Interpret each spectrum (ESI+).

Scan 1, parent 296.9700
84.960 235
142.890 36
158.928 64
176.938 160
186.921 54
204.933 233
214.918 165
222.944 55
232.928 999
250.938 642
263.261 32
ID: Likely inorganic or metal-containing ion. RT = 270 s

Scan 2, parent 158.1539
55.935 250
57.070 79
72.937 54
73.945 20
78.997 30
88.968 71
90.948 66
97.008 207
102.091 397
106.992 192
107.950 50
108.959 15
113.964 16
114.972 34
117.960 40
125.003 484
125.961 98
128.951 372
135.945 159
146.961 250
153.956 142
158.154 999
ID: C9H20NO+; most likely C9H19NO as [M+H]+. No structure assigned. Some main peaks are unassigned, so the spectrum may be mixed. RT = 271 s

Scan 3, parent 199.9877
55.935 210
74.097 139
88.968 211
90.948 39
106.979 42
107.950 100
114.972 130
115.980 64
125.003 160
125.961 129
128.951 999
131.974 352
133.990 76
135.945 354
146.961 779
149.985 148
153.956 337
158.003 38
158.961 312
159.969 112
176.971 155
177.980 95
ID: Likely inorganic or metal-containing ion. RT = 280 s

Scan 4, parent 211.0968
80.948 206
81.968 35
82.027 58
88.953 194
105.033 717 C7H5O+ benzoyl
149.060 999 C9H9O2+ (C2H6O2 lost)
150.063 46
ID: Likely 2-(2-Hydroxyethoxy)ethyl benzoate, O=C(OCCOCCO)c1ccccc1 (C11H14O4, [M+H]+). Likely class: Benzene and substituted derivatives. RT = 285 s.
Possible structures for C11H14O4 [M+H]+ (probability): 2-(2-Hydroxyethoxy)ethyl benzoate, O=C(OCCOCCO)c1ccccc1 (81%); other (19%)

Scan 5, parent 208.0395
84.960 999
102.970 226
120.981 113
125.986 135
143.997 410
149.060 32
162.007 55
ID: Likely inorganic or metal-containing ion. RT = 294 s

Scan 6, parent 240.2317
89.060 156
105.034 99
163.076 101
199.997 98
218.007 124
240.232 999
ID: Tentative composition C15H30NO+. A better scan would help confirm this. RT = 296 s

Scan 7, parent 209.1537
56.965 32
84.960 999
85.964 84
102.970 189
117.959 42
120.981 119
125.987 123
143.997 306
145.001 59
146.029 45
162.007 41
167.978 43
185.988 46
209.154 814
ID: Tentative composition C13H21O2+. A better scan would help confirm this. Some main peaks are unassigned, so the spectrum may be mixed. RT = 302 s

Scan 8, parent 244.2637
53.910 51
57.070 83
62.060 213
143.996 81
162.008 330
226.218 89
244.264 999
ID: C15H34NO+; most likely C15H33NO as [M+H]+. No structure assigned. RT = 309 s

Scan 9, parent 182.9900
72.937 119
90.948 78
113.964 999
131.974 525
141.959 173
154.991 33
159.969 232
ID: Likely inorganic or metal-containing ion. RT = 313 s

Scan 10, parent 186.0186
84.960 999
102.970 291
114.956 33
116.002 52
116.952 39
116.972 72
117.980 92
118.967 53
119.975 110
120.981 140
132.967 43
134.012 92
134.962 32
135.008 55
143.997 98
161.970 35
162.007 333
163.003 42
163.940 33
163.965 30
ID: Probably not a sample metabolite as such: calcium adduct ion, CaC4H8N3O3+. RT = 319 s

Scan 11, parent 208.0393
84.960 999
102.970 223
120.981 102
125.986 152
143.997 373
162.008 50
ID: Probably not a sample metabolite as such: calcium adduct ion, CaC7H10N3O2+. RT = 324 s

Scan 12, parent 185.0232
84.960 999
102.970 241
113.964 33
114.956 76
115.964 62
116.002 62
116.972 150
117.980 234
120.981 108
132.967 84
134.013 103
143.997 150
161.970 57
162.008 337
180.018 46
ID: Likely inorganic or metal-containing ion. RT = 327 s

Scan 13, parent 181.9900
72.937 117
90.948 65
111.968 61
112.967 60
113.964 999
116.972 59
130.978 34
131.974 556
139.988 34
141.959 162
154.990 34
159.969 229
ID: Likely inorganic or metal-containing ion. RT = 333 s

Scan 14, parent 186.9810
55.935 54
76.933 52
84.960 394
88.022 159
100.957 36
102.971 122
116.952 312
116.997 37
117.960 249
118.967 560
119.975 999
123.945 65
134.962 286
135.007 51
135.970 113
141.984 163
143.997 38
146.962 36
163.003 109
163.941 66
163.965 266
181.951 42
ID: Likely inorganic or metal-containing ion. RT = 365 s

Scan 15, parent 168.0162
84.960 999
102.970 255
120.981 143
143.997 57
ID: Likely inorganic or metal-containing ion. RT = 376 s

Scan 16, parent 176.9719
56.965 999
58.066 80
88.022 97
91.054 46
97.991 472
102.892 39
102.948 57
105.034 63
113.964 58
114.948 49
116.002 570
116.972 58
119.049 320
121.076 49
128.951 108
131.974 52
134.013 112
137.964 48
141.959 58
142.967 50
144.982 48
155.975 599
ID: Likely inorganic or metal-containing ion. RT = 378 s

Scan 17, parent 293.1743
53.990 35
57.070 183 C4H9+
84.960 52
101.060 37
107.085 62 C8H11+
111.044 49 C6H7O2+
125.060 40 C7H9O2+
153.055 250 C8H9O3+
181.049 271 C9H9O4+
191.107 82 C12H15O2+
195.102 65 C11H15O3+ (C6H10O lost)
209.118 356 C12H17O3+ (C5H8O lost)
219.102 67 C13H15O3+ (C4H10O lost)
237.112 921 C13H17O4+ (C4H8 lost)
293.174 999 precursor
ID: C17H25O4+; most likely C17H24O4 as [M+H]+. No structure assigned. RT = 383 s

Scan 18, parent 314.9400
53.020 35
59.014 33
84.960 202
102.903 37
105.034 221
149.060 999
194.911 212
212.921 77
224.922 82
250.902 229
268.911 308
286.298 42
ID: Likely inorganic or metal-containing ion. RT = 409 s

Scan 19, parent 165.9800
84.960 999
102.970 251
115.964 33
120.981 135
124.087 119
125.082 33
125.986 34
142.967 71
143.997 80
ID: Likely inorganic or metal-containing ion. RT = 430 s

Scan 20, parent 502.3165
57.070 43 C4H9+
69.070 31
79.055 34
81.070 36
85.029 34
85.065 107 C5H9O+
91.054 64 C7H7+ benzyl/tropylium
109.065 45 C7H9O+
111.081 96 C7H11O+
127.076 50 C7H11O2+
133.101 999 C10H13+
134.105 50
147.080 40
149.096 283 C10H13O+
153.091 93 C9H13O2+
171.102 165 C9H15O3+
189.112 142 C9H17O4+
ID: Likely CCCc1ccc(C2OC(C(O)CO)C3OC(c4ccc(CCC)cc4)OC(CCC)C3O2)cc1 (C29H40O6, [M+NH4]+). Likely class: Benzene and substituted derivatives. RT = 436 s.
Possible structures for C29H40O6 [M+NH4]+ (probability): CCCc1ccc(C2OC(C(O)CO)C3OC(c4ccc(CCC)cc4)OC(CCC)C3O2)cc1 (81%); other (19%)

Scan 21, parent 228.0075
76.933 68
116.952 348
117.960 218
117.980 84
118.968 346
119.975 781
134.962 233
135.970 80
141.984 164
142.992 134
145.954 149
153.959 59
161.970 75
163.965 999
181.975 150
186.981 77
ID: Likely inorganic or metal-containing ion. RT = 442 s

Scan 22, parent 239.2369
55.055 60 C4H7+
57.070 999 C4H9+
59.050 33
67.055 292 C5H7+
69.070 165 C5H9+
71.086 685 C5H11+
81.070 336 C6H9+
83.086 266 C6H11+
85.101 380 C6H13+
89.060 454
90.977 66
95.086 666 C7H11+
97.101 63 C7H13+
105.033 180
109.101 186 C8H13+
123.117 59 C9H15+
133.035 57
133.086 200
156.051 118
163.076 137
192.912 43
210.922 115
ID: C16H31O+; most likely C16H30O as [M+H]+. No structure assigned. RT = 456 s

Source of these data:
Instrument: Q Exactive
Run type: blank
Dataset: SEED - Saliva Dataset
Keywords: saliva, human, SEED
